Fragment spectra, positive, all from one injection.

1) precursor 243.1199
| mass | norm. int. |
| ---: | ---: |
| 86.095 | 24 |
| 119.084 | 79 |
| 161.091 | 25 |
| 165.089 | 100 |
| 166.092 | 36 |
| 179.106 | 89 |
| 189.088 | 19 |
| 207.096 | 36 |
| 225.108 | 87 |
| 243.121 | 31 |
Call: Neutral losses: H2O to 225.108, 2 H2O to 207.096, 3 H2O to 189.088. By mass alone: 86.095 C5H12N+. Commonly read as 86.095 (leucine or isoleucine immonium), though other structures fit. RT 163 s.

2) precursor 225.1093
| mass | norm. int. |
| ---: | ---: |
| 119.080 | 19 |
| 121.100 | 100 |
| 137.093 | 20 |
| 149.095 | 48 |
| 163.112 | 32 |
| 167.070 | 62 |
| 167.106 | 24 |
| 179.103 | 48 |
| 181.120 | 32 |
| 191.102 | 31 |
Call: The ion is C12H17O4+. A better scan would help confirm this. Confidence 0.91. RT 163 s.
Peak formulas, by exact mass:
181.120: C11H17O2+ (CO2 lost)
179.103: C11H15O2+ (CH2O2 lost)
167.106: C10H15O2+ (C2H2O2 lost)
167.070: C9H11O3+ (C3H6O lost)
163.112: C11H15O+ (CH2O3 lost)
149.095: C10H13O+ (C2H4O3 lost)
121.100: C9H13+ (C3H4O4 lost)

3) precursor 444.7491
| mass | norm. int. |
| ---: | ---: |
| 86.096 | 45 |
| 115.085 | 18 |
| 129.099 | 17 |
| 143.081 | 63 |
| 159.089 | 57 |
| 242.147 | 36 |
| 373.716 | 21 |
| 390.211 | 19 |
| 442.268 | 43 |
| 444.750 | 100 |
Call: By mass alone: 115.085 C5H11N2O+, 86.096 C5H12N+. Commonly read as 86.096 (leucine or isoleucine immonium), though other structures fit. RT 165 s.

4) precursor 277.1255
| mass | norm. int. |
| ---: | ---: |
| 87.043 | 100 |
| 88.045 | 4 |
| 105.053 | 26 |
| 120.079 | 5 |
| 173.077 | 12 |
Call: By mass alone: 105.053 C4H9O3+, 87.043 C4H7O2+. RT 165 s.

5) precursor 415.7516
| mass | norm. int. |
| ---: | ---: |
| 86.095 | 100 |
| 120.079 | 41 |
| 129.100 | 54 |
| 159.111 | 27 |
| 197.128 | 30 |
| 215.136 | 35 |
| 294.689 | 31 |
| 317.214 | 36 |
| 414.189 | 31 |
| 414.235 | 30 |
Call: By mass alone: 86.095 C5H12N+. Commonly read as 86.095 (leucine or isoleucine immonium), though other structures fit. RT 167 s.

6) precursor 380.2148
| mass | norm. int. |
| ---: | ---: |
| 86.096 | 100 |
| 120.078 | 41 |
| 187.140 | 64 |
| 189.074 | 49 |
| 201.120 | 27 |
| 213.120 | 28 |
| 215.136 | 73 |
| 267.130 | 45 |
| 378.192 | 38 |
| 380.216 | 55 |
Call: Likely formula C19H29N3O5 ([M+H]+, ion C19H30N3O5+). A better scan would help confirm this. Confidence 0.77. RT 168 s.
Ranked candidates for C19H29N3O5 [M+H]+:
Thr-Ile-Phe, CCC(C)C(NC(=O)C(N)C(C)O)C(=O)NC(Cc1ccccc1)C(=O)O 0.12
Thr-Leu-Phe, CC(C)CC(NC(=O)C(N)C(C)O)C(=O)NC(Cc1ccccc1)C(=O)O 0.08
Leu-Thr-Phe, CC(C)CC(N)C(=O)NC(C(=O)NC(Cc1ccccc1)C(=O)O)C(C)O 0.06
Ile-Thr-Phe, CCC(C)C(N)C(=O)NC(C(=O)NC(Cc1ccccc1)C(=O)O)C(C)O 0.04
none of these 0.70
Peak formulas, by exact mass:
380.216: precursor
267.130: C13H19N2O4+ (C6H11NO lost)
215.136: C10H19N2O3+ (C9H11NO2 lost)
213.120: C10H17N2O3+ (C9H13NO2 lost)
201.120: C9H17N2O3+ (C10H13NO2 lost)
189.074: C8H13O5+ (C11H17N3 lost)
120.078: C8H10N+
86.096: C5H12N+

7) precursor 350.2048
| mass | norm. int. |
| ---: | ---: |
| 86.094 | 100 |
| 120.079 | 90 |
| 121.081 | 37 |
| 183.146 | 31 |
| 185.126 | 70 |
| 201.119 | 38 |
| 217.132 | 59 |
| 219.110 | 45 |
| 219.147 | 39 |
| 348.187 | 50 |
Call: Likely formula C18H27N3O4 ([M+H]+, ion C18H28N3O4+). A better scan would help confirm this. Confidence 0.74. RT 168 s.
Ranked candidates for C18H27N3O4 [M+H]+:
Ala-Leu-Phe, CC(C)CC(NC(=O)C(C)N)C(=O)NC(Cc1ccccc1)C(=O)O 0.06
Leu-Ala-Phe, CC(C)CC(N)C(=O)NC(C)C(=O)NC(Cc1ccccc1)C(=O)O 0.06
Ala-Ile-Phe, CCC(C)C(NC(=O)C(C)N)C(=O)NC(Cc1ccccc1)C(=O)O 0.06
none of these 0.82
Peak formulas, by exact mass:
219.147: C13H19N2O+ (C5H9NO3 lost)
219.110: C12H15N2O2+ (C6H13NO2 lost)
217.132: C13H17N2O+ (C5H11NO3 lost)
185.126: C9H17N2O2+ (C9H11NO2 lost)
183.146: C10H19N2O+ (C8H9NO3 lost)
120.079: C8H10N+
86.094: C5H12N+

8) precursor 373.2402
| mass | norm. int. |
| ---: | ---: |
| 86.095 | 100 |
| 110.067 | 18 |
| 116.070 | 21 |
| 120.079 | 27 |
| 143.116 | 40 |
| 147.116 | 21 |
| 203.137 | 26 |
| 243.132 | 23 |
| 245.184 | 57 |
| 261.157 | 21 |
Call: Likely formula C17H32N4O5 ([M+H]+, ion C17H33N4O5+). A better scan would help confirm this. Confidence 0.87. RT 169 s.
Peak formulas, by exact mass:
261.157: C15H21N2O2+ (C2H12N2O3 lost)
245.184: C12H25N2O3+ (C5H8N2O2 lost)
243.132: C11H19N2O4+ (C6H14N2O lost)
203.137: C9H19N2O3+ (C8H14N2O2 lost)
147.116: C11H15+
143.116: C7H15N2O+
120.079: C8H10N+
116.070: C5H10NO2+
86.095: C5H12N+

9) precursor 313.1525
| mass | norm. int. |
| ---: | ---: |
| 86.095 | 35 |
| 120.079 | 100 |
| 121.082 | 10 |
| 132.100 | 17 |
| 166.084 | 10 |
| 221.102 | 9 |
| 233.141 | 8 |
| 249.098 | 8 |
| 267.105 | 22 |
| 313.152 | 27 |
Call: [M+H]+ of C18H20N2O3; a weak lead is Phe-Phe, NC(Cc1ccccc1)C(=O)NC(Cc1ccccc1)C(=O)O or something close to it. A better scan would help confirm this. Confidence 0.53. RT 169 s.
Ranked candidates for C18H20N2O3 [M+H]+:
Phe-Phe, NC(Cc1ccccc1)C(=O)NC(Cc1ccccc1)C(=O)O 0.53
Cc1ccc(NC(=O)NC(Cc2ccccc2)C(=O)O)cc1C 0.06
none of these 0.41
Peak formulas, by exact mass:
313.152: precursor
249.098: C16H13N2O+ (C2H8O2 lost)
166.084: C9H12NO2+ (C9H9NO lost)
132.100: C6H14NO2+ (C12H7NO lost)
120.079: C8H10N+ (C10H11NO3 lost)
86.095: C5H12N+

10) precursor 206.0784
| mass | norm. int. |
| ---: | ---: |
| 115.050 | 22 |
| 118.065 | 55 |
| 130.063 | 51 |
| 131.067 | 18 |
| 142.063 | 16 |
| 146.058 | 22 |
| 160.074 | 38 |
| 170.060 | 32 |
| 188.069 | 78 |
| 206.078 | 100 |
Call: [M+H]+ of C11H11NO3; best candidate, uncertain: Indolelactic acid, O=C(O)C(O)Cc1c[nH]c2ccccc12. Confidence 0.58. RT 170 s.
Ranked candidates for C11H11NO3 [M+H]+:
Indolelactic acid, O=C(O)C(O)Cc1c[nH]c2ccccc12 0.58
none of these 0.42
Peak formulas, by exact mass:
206.078: precursor
188.069: C11H10NO2+ (H2O lost)
160.074: C10H10NO+ (CH2O2 lost)
146.058: C9H8NO+ (C2H4O2 lost)
142.063: C10H8N+ (CH2O2 + H2O lost)
130.063: C9H8N+ (C2H4O3 lost)
118.065: C8H8N+ (C3H4O3 lost)

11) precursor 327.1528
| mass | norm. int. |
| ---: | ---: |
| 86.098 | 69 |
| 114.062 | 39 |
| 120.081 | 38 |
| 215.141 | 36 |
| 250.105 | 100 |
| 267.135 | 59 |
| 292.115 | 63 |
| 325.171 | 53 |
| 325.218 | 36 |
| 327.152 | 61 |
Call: Ion formula probably C15H23N2O6+. A better scan would help confirm this. RT 170 s.

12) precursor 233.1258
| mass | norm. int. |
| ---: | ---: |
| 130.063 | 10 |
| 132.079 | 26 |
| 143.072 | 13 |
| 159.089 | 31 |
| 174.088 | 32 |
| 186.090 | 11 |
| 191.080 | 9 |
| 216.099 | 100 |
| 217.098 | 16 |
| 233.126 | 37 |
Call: [M+H]+ of C13H16N2O2, probably Tryptophan ethyl ester, CCOC(=O)C(N)Cc1c[nH]c2ccccc12. Class: Carboxylic acids and derivatives. Confidence 0.82. RT 170 s.
Ranked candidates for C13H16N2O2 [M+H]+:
Tryptophan ethyl ester, CCOC(=O)C(N)Cc1c[nH]c2ccccc12 0.82
none of these 0.18
Peak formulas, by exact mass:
233.126: precursor
216.099: C13H14NO2+ (NH3 lost)
191.080: C10H11N2O2+ (C3H6 lost)
186.090: C12H12NO+ (CH5NO lost)
159.089: C10H11N2+ tryptophan immonium
132.079: C9H10N+ (*Cc1c[nH]c2ccccc12)
130.063: C9H8N+ indolylmethyl (quinolinium)

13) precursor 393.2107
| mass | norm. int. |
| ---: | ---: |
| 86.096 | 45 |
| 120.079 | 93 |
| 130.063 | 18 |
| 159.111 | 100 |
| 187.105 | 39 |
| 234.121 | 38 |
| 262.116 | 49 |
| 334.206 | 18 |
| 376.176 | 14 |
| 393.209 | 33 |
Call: Likely formula C19H28N4O5 ([M+H]+, ion C19H29N4O5+). A better scan would help confirm this. Confidence 0.87. RT 172 s.
Ranked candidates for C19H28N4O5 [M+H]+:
Asn-Ile-Phe, CCC(C)C(NC(=O)C(N)CC(N)=O)C(=O)NC(Cc1ccccc1)C(=O)O 0.04
Phe-Asn-Ile, CCC(C)C(NC(=O)C(CC(N)=O)NC(=O)C(N)Cc1ccccc1)C(=O)O 0.03
Asn-Leu-Phe, CC(C)CC(NC(=O)C(N)CC(N)=O)C(=O)NC(Cc1ccccc1)C(=O)O 0.03
none of these 0.90
Peak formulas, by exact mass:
393.209: precursor
334.206: C18H28N3O3+ (CHNO2 lost)
262.116: C13H16N3O3+ (C6H13NO2 lost)
234.121: C12H16N3O2+ (C7H13NO3 lost)
187.105: C8H15N2O3+
159.111: C7H15N2O2+
130.063: C9H8N+
120.079: C8H10N+
86.096: C5H12N+

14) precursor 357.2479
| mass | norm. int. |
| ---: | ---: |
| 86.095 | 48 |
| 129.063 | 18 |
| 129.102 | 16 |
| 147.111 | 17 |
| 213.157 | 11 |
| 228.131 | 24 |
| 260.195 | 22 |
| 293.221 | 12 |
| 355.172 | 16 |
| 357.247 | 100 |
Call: Ion formula probably C17H33N4O4+. Confidence 0.59. RT 173 s.
Peak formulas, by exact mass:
357.247: precursor
260.195: C12H26N3O3+ (C5H7NO lost)
228.131: C10H18N3O3+ (C7H15NO lost)
213.157: C11H21N2O2+ (C6H12N2O2 lost)
147.111: C6H15N2O2+
129.102: C6H13N2O+
129.063: C5H9N2O2+
86.095: C5H12N+

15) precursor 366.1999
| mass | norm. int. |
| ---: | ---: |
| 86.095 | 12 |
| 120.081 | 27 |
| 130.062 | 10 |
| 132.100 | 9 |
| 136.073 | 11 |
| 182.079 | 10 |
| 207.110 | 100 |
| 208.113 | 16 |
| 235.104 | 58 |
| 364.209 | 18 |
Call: Likely formula C18H27N3O5 ([M+H]+, ion C18H28N3O5+). A better scan would help confirm this. Confidence 0.75. RT 173 s.
Ranked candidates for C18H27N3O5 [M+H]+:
Ser-Leu-Phe, CC(C)CC(NC(=O)C(N)CO)C(=O)NC(Cc1ccccc1)C(=O)O 0.16
Ser-Ile-Phe, CCC(C)C(NC(=O)C(N)CO)C(=O)NC(Cc1ccccc1)C(=O)O 0.13
Leu-Ser-Phe, CC(C)CC(N)C(=O)NC(CO)C(=O)NC(Cc1ccccc1)C(=O)O 0.07
none of these 0.64
Peak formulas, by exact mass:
235.104: C12H15N2O3+ (C6H13NO2 lost)
207.110: C11H15N2O2+ (C7H13NO3 lost)
182.079: C9H12NO3+ (C9H16N2O2 lost)
136.073: C8H10NO+
132.100: C6H14NO2+
120.081: C8H10N+
86.095: C5H12N+

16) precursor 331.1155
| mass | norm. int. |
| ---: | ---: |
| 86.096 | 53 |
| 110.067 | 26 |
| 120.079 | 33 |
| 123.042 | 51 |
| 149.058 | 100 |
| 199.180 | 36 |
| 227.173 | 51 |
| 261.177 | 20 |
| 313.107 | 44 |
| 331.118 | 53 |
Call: By mass alone: 86.096 C5H12N+. Commonly read as 86.096 (leucine or isoleucine immonium), though other structures fit. RT 174 s.

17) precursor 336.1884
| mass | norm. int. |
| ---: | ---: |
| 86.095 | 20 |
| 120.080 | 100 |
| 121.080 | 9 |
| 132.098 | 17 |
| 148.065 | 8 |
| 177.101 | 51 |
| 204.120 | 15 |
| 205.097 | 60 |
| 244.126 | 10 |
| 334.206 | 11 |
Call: [M+H]+ of C17H25N3O4; a weak lead is Gly-Leu-Phe, CC(C)CC(NC(=O)CN)C(=O)NC(Cc1ccccc1)C(=O)O or something close to it. Confidence 0.51. RT 175 s.
Peak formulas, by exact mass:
244.126: C10H18N3O4+ (C7H8 lost)
204.120: C9H18NO4+ (C8H8N2 lost)
177.101: C10H13N2O+ (C7H13NO3 lost)
120.080: C8H10N+
86.095: C5H12N+

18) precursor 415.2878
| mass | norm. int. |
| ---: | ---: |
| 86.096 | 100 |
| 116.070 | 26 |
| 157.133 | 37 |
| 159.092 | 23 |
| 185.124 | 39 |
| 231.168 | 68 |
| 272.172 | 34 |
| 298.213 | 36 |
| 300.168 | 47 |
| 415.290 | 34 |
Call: By mass alone: 157.133 C8H17N2O+, 116.070 C5H10NO2+, 86.096 C5H12N+. Commonly read as 86.096 (leucine or isoleucine immonium), though other structures fit. RT 175 s.

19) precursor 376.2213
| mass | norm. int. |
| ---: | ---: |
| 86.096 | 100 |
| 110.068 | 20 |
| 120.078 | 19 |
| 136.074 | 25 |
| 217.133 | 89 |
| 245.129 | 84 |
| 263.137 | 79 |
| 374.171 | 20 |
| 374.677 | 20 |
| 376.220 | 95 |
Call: Likely formula C20H29N3O4 ([M+H]+, ion C20H30N3O4+). A better scan would help confirm this. Confidence 0.74. RT 176 s.
Ranked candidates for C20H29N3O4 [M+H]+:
Ile-Phe-Pro, CCC(C)C(N)C(=O)NC(Cc1ccccc1)C(=O)N1CCCC1C(=O)O 0.15
Leu-Phe-Pro, CC(C)CC(N)C(=O)NC(Cc1ccccc1)C(=O)N1CCCC1C(=O)O 0.13
Phe-Ile-Pro, CCC(C)C(NC(=O)C(N)Cc1ccccc1)C(=O)N1CCCC1C(=O)O 0.06
Phe-Leu-Pro, CC(C)CC(NC(=O)C(N)Cc1ccccc1)C(=O)N1CCCC1C(=O)O 0.06
none of these 0.60
Peak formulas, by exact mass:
376.220: precursor
263.137: C14H19N2O3+ (C6H11NO lost)
245.129: C19H17+ (CH13N3O4 lost)
217.133: C13H17N2O+ (C7H13NO3 lost)
136.074: C8H10NO+
86.096: C5H12N+

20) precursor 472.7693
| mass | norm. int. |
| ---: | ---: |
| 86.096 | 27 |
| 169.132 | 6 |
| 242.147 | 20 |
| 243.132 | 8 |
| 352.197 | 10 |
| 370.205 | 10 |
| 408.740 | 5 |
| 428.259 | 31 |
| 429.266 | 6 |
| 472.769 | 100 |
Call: By mass alone: 86.096 C5H12N+. Commonly read as 86.096 (leucine or isoleucine immonium), though other structures fit. RT 177 s.

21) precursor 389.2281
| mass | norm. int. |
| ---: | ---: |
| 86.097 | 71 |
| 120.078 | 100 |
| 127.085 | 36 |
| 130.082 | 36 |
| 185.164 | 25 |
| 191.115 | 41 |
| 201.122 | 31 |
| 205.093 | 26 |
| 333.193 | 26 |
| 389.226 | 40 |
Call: By mass alone: 86.097 C5H12N+. Commonly read as 86.097 (leucine or isoleucine immonium), though other structures fit. RT 179 s.

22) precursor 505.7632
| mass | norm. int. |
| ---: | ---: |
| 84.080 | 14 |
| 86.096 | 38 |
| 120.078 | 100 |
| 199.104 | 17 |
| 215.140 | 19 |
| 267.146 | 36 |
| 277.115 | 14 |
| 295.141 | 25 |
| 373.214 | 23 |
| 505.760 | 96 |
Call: By mass alone: 86.096 C5H12N+, 84.080 C5H10N+. RT 180 s.

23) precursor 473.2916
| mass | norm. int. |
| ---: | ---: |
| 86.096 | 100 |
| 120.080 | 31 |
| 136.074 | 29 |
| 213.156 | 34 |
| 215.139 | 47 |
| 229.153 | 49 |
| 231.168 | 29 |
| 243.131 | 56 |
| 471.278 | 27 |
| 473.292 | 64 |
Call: By mass alone: 86.096 C5H12N+. Commonly read as 86.096 (leucine or isoleucine immonium), though other structures fit. RT 181 s.

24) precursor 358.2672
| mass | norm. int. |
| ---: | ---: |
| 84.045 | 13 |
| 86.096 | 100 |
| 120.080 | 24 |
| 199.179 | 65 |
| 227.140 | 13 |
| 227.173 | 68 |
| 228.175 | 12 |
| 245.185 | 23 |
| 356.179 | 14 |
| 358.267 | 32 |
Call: Likely formula C18H35N3O4 ([M+H]+, ion C18H36N3O4+). Confidence 0.94. RT 181 s.
Ranked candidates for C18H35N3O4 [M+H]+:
Leu-leu-leu, CC(C)CC(N)C(=O)NC(CC(C)C)C(=O)NC(CC(C)C)C(=O)O 0.14
Ile-Ile-Ile, CCC(C)C(N)C(=O)NC(C(=O)NC(C(=O)O)C(C)CC)C(C)CC 0.04
Ile-Leu-Leu, CCC(C)C(N)C(=O)NC(CC(C)C)C(=O)NC(CC(C)C)C(=O)O 0.03
Leu-Ile-Leu, CCC(C)C(NC(=O)C(N)CC(C)C)C(=O)NC(CC(C)C)C(=O)O 0.03
none of these 0.76
Peak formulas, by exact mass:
358.267: precursor
245.185: C12H25N2O3+ (C6H11NO lost)
227.173: C12H23N2O2+ (C6H13NO2 lost)
199.179: C11H23N2O+ (C7H13NO3 lost)
120.080: C8H10N+
86.096: C5H12N+

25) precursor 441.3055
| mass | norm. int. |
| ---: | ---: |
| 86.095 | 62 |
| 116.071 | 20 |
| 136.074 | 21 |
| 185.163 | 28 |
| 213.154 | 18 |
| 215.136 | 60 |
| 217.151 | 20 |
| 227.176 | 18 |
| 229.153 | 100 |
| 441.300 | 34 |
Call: Ion formula probably C22H41N4O5+. A better scan would help confirm this. Confidence 0.85. RT 182 s.
Peak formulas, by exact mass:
441.300: precursor
229.153: C11H21N2O3+
227.176: C17H23+
217.151: C10H21N2O3+
215.136: C10H19N2O3+
185.163: C10H21N2O+
136.074: C8H10NO+
86.095: C5H12N+

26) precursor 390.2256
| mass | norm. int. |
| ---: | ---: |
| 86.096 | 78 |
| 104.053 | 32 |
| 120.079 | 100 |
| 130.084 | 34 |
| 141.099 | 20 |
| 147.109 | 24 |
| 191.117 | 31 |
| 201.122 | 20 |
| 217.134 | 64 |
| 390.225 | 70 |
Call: Ion formula probably C22H32NO5+. Another ion of the same compound would help confirm this. RT 182 s.

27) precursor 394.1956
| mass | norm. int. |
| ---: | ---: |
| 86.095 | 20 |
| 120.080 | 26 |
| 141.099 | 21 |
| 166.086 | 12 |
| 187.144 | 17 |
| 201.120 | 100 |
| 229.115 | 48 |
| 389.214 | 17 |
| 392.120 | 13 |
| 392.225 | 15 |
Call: Ion formula probably C19H28N3O6+. A better scan would help confirm this. Confidence 0.72. RT 183 s.
Ranked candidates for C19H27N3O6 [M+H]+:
Leu-Asp-Phe, CC(C)CC(N)C(=O)NC(CC(=O)O)C(=O)NC(Cc1ccccc1)C(=O)O 0.09
Asp-Leu-Phe, CC(C)CC(NC(=O)C(N)CC(=O)O)C(=O)NC(Cc1ccccc1)C(=O)O 0.08
Phe-Asp-Leu, CC(C)CC(NC(=O)C(CC(=O)O)NC(=O)C(N)Cc1ccccc1)C(=O)O 0.04
Asp-Phe-Leu, CC(C)CC(NC(=O)C(Cc1ccccc1)NC(=O)C(N)CC(=O)O)C(=O)O 0.03
none of these 0.76
Peak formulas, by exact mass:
229.115: C10H17N2O4+ (C9H11NO2 lost)
201.120: C9H17N2O3+ (C10H11NO3 lost)
187.144: C9H19N2O2+
166.086: C9H12NO2+
141.099: C7H13N2O+
120.080: C8H10N+
86.095: C5H12N+

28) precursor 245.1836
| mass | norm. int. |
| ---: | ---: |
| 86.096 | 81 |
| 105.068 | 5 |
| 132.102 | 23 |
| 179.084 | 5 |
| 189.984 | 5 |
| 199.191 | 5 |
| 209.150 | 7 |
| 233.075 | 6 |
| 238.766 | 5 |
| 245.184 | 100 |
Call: Likely formula C12H24N2O3 ([M+H]+, ion C12H25N2O3+). Class: Carboxylic acids and derivatives. Confidence 0.84. RT 183 s.
Peak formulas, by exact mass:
245.184: precursor
132.102: C6H14NO2+ (C6H11NO lost)
105.068: C8H9+ (C4H16N2O3 lost)
86.096: C5H12N+ (C7H13NO3 lost)

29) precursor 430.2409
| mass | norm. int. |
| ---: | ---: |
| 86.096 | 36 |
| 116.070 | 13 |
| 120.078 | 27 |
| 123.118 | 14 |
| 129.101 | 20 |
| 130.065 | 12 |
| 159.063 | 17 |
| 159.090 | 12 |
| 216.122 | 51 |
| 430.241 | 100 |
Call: [M+H]+ of C21H35NO8, probably COC(=O)CCC(=O)OCCN1C(C)(C)CC(OC(=O)CCC(=O)OC)CC1(C)C. A better scan would help confirm this. Confidence 0.73. RT 184 s.
Ranked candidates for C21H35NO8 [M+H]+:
COC(=O)CCC(=O)OCCN1C(C)(C)CC(OC(=O)CCC(=O)OC)CC1(C)C 0.73
none of these 0.27
Peak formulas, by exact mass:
430.241: precursor
216.122: C10H18NO4+
159.063: C7H11O4+ (*CCOC(=O)CCC(=O)OC)
130.065: C9H8N+
120.078: C8H10N+
116.070: C5H10NO2+
86.096: C5H12N+

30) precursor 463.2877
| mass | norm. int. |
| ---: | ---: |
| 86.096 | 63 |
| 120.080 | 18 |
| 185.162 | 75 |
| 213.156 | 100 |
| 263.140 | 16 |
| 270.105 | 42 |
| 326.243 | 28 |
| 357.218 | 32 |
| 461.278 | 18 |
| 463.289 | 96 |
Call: Ion formula probably C22H40N4NaO5+. Another ion of the same compound would help confirm this. Confidence 0.77. RT 185 s.
Peak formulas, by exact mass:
463.289: precursor
263.140: C19H19O+
185.162: C10H21N2O+
120.080: C8H10N+
86.096: C5H12N+

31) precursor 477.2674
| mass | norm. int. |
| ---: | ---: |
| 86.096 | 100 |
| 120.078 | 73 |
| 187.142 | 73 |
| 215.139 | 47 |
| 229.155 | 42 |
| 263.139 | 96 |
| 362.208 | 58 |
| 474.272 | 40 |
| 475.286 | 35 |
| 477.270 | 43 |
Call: Ion formula probably C24H37N4O6+. A better scan would help confirm this. Confidence 0.80. RT 185 s.
Peak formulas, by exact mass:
477.270: precursor
263.139: C14H19N2O3+
187.142: C9H19N2O2+
120.078: C8H10N+
86.096: C5H12N+

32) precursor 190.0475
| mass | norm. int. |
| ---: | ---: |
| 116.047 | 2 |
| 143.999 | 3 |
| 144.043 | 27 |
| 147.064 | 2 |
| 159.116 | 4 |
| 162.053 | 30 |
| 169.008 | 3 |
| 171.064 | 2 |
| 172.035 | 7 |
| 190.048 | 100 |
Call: Likely formula C10H7NO3 ([M+H]+, ion C10H8NO3+). A better scan would help confirm this. Confidence 0.86. RT 186 s.
Ranked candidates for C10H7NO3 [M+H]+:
Kynurenic acid, O=C(O)c1cc(=O)c2ccccc2[nH]1 0.25
8-hydroxy-2-quinolinecarboxylic acid, O=C(O)c1ccc2cccc(O)c2n1 0.08
none of these 0.67
Peak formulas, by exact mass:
190.048: precursor
162.053: C9H8NO2+ (CO lost)
144.043: C9H6NO+ (CH2O2 lost)
116.047: C8H6N+ (C2H2O3 lost)

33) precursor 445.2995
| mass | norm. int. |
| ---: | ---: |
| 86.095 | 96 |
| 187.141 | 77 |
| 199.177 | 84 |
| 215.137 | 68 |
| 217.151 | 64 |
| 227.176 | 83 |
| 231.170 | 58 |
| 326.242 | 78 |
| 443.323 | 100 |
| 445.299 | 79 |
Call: By mass alone: 86.095 C5H12N+. Commonly read as 86.095 (leucine or isoleucine immonium), though other structures fit. RT 186 s.

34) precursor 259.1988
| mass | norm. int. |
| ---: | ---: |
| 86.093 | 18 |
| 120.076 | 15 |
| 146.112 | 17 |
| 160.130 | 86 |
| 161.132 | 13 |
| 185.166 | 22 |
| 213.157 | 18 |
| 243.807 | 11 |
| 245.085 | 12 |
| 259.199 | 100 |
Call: Ion formula probably C13H27N2O3+. A better scan would help confirm this. RT 189 s.

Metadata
Organism: Mus musculus
Acquired on: maXis
Preparation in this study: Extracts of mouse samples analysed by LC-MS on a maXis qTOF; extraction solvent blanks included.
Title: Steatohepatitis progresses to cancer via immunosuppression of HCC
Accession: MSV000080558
